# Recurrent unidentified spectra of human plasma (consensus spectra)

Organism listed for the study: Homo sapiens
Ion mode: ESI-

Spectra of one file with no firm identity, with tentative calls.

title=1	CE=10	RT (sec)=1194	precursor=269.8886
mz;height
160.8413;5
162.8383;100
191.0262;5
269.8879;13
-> Reads as inorganic or metal-containing ion. Confidence 0.80.

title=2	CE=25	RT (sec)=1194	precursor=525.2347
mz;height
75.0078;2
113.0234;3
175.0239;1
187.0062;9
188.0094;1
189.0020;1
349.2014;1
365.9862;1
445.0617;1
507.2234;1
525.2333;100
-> Best ion formula, uncertain: C26H37O11-.

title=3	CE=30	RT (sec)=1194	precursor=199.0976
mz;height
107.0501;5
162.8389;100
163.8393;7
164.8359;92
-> Likely formula C10H16O4 ([M-H]-, ion C10H15O4-). Much of the strong signal is not assigned to this ion.

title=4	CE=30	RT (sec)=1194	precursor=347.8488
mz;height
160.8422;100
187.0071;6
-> Reads as inorganic or metal-containing ion. Confidence 0.80.

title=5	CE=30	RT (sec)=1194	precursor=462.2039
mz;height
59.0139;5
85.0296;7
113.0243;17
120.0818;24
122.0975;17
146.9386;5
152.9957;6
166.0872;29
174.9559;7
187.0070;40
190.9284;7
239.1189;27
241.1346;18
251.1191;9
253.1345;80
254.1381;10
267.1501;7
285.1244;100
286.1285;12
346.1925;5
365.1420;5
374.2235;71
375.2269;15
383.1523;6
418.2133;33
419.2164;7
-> Best ion formula, uncertain: C26H28N3O5-. Confidence 0.81.
Peaks: 418.2133 C25H28N3O3- (loss of CO2); 374.2235 C24H28N3O- (loss of C2O4); 346.1925 C22H24N3O-; 285.1244 C16H17N2O3-; 267.1501 C17H19N2O-; 253.1345 C16H17N2O-; 251.1191 C16H15N2O-; 241.1346 C15H17N2O-; 239.1189 C15H15N2O-; 166.0872 C9H12NO2-; 122.0975 C8H12N-; 120.0818 C8H10N-; 113.0243 C5H5O3-; 85.0296 C4H5O2-; 59.0139 C2H3O2-

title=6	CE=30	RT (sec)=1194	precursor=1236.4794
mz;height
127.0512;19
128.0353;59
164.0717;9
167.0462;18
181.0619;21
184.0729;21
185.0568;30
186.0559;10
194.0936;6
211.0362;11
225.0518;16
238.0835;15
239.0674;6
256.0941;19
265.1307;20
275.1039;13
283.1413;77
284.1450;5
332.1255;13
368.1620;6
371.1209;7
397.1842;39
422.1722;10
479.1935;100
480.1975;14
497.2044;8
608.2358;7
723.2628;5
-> Small ions: 128.0353 C5H6NO3-, 127.0512 C5H7N2O2-.

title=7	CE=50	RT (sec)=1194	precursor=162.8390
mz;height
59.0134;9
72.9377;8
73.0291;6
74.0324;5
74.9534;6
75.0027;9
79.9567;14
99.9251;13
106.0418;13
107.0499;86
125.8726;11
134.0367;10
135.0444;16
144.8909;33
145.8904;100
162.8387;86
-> No annotation.

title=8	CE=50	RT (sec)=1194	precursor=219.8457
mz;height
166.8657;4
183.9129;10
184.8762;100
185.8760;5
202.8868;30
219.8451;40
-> Reads as inorganic or metal-containing ion. Confidence 0.80.

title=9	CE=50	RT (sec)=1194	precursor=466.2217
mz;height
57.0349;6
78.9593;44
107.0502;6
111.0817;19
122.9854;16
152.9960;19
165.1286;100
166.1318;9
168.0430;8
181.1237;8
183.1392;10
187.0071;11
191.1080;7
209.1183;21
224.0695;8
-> A weak lead: LPC 12:2;O2, C20H38NO9P, [M-H]-. Confidence 0.59.
Peaks: 224.0695 C7H15NO5P-; 209.1183 C12H17O3-; 191.1080 C12H15O2-; 183.1392 C11H19O2-; 181.1237 C11H17O2-; 168.0430 C4H11NO4P-; 165.1286 C11H17O-; 152.9960 C3H6O5P-; 122.9854 C2H4O4P-; 111.0817 C7H11O-; 107.0502 C7H7O-; 78.9593 O3P-; 57.0349 C3H5O-

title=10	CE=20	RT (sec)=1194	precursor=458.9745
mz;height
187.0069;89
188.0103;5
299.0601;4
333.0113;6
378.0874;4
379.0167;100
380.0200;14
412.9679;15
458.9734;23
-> Neutral losses: CH2O2 to 412.9679, SO3 to 379.0167.

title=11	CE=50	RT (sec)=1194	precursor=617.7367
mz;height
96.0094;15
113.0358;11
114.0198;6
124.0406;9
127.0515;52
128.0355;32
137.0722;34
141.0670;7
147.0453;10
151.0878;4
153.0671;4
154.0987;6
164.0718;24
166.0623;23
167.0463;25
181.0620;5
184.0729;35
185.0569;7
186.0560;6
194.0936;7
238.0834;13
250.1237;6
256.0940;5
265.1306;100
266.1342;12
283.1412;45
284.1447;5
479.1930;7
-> Small ions: 141.0670 C6H9N2O2-, 137.0722 C7H9N2O-, 128.0355 C5H6NO3-, 127.0515 C5H7N2O2-, 124.0406 C6H6NO2-, 114.0198 C4H4NO3-, 113.0358 C4H5N2O2-, 96.0094 C4H2NO2-.

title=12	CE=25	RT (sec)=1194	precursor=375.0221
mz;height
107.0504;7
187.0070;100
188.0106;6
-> Composition C14H15O8S2-; not identified further. A better scan would help confirm this. Confidence 0.97.
Peaks: 187.0070 C7H7O4S-; 107.0504 C7H7O-

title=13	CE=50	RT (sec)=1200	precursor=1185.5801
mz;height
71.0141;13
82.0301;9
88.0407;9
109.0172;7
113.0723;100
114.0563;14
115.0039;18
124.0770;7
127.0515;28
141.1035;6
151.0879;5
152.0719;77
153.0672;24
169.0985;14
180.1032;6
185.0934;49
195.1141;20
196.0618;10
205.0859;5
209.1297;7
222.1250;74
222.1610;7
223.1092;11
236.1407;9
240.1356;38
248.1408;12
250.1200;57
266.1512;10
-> Small ions: 169.0985 C8H13N2O2-, 153.0672 C7H9N2O2-, 152.0719 C8H10NO2-, 151.0879 C8H11N2O-, 141.1035 C7H13N2O-, 127.0515 C5H7N2O2-, 124.0770 C7H10NO-, 115.0039 C4H3O4-, 114.0563 C5H8NO2-, 113.0723 C5H9N2O-, 88.0407 C3H6NO2-, 82.0301 C4H4NO-, 71.0141 C3H3O2-.

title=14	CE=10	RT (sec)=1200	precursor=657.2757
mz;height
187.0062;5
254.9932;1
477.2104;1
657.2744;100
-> Composition C31H45O15-; not identified further. A better scan would help confirm this.

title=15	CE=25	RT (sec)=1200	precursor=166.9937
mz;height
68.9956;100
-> Best ion formula, uncertain: C3HF6O-. Confidence 0.63.
Chance of each structure for C3H2F6O [M-H]-: Desflurane, FC(F)OC(F)C(F)(F)F: 0.20; Hexafluoro-2-propanol, OC(C(F)(F)F)C(F)(F)F: 0.12; other: 0.68
Peaks: 68.9956 CF3- (loss of C2HF3O)

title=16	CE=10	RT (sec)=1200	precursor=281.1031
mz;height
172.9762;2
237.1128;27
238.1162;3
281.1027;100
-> Likely formula C14H18O6 ([M-H]-, ion C14H17O6-). Confidence 0.86.
Peaks: 281.1027 C14H17O6- precursor; 237.1128 C13H17O4- (loss of CO2)

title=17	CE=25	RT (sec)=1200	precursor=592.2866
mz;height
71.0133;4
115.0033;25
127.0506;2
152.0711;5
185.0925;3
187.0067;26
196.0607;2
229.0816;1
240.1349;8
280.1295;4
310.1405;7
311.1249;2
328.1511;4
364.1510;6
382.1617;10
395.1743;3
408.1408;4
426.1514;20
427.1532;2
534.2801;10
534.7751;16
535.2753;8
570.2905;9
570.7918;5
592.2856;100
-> Small ions: 127.0506 C5H7N2O2-, 115.0033 C4H3O4-, 71.0133 C3H3O2-.

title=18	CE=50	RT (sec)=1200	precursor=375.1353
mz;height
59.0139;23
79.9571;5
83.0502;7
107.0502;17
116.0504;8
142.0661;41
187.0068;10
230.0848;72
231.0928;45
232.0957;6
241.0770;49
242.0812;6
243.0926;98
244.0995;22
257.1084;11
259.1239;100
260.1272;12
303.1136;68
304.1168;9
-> Likely formula C22H20N2O4 ([M-H]-, ion C22H19N2O4-). Confidence 0.80.
Chance of each structure for C22H20N2O4 [M-H]-: Cc1cccc2nc3c(nc12)C(CCC(=O)O)(CCC(=O)O)c1ccccc1-3: 0.13; Cc1cccc2nc3c(nc12)-c1ccccc1C3(CCC(=O)O)CCC(=O)O: 0.12; diethyl 5,6-diphenylpyridazine-3,4-dicarboxylate, CCOC(=O)c1nnc(-c2ccccc2)c(-c2ccccc2)c1C(=O)OCC: 0.07; Cc1ccc2nc3c(nc2c1)C(CCC(=O)O)(CCC(=O)O)c1ccccc1-3: 0.05; Cc1ccc2nc3c(nc2c1)-c1ccccc1C3(CCC(=O)O)CCC(=O)O: 0.03; other: 0.60
Peaks: 303.1136 C19H15N2O2- (loss of C3H4O2); 259.1239 C18H15N2-; 257.1084 C18H13N2-; 244.0995 C17H12N2-•; 243.0926 C17H11N2-; 241.0770 C17H9N2-; 231.0928 C16H11N2-; 230.0848 C16H10N2-•; 142.0661 C10H8N-; 116.0504 C8H6N-; 107.0502 C7H7O-; 83.0502 C5H7O-; 59.0139 C2H3O2-

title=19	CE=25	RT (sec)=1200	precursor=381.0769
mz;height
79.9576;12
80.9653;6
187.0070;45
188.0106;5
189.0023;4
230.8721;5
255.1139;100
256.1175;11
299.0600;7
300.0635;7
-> Tentative formulas, best first: C16H17N2O7S-, score 0.17.
